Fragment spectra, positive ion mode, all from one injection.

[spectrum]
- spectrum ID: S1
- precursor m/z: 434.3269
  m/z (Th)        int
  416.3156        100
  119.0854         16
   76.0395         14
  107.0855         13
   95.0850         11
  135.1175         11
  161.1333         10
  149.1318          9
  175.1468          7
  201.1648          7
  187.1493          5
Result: Precursor loses H2O to 416.3156. [M+H]+ of C26H43NO4; best candidate, uncertain: CC(CCC(=O)O)C1CCC2C3CCC4CC(NCC(=O)O)CCC4(C)C3CCC12C. Likely class: Steroids and steroid derivatives. Retention 657 s.
Ranked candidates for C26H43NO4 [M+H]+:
- CC(CCC(=O)O)C1CCC2C3CCC4CC(NCC(=O)O)CCC4(C)C3CCC12C 58%
- Glycolithocholic acid, CC(CCC(=O)NCC(=O)O)C1CCC2C3CCC4CC(O)CCC4(C)C3CCC12C 17%
- CC(CCC(=O)O)C1CCC2C3CCC4CC(OC(=O)CN)CCC4(C)C3CCC12C 4%
- something else 21%

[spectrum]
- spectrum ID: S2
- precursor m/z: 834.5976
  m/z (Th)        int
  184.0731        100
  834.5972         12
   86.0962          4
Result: Fragments: 184.0731 C5H15NO4P+, 86.0962 C5H12N+. Probably PC 40:6, C48H84NO8P, as [M+H]+. Retention 1051 s.

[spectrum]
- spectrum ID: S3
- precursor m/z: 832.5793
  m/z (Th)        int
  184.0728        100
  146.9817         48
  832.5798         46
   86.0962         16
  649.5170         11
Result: Likely formula C48H82NO8P ([M+H]+, ion C48H83NO8P+). A better scan would help confirm this. Retention 1357 s.

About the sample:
Organism or sample type: Mus musculus
Instrument: impact II
Preparation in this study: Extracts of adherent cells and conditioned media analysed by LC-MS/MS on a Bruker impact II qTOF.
Strain: RAW264.7
Material: conditioned medium
Time: 24 h post exposure
Treatment: unexposed control
Data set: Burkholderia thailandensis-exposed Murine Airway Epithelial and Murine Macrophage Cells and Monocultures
